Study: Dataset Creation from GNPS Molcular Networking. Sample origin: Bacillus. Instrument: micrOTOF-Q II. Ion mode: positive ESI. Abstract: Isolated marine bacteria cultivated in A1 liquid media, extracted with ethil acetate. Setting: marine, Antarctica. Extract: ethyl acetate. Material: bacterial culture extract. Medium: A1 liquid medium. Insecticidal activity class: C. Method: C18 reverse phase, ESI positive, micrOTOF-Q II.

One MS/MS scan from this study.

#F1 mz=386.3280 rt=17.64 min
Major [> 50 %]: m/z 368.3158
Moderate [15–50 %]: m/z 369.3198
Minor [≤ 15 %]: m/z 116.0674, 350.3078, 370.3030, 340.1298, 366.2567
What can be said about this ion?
Neutral losses: H2O to 368.3158. Best ion formula, uncertain: C22H44NO4+. Estimated probability 0.84.
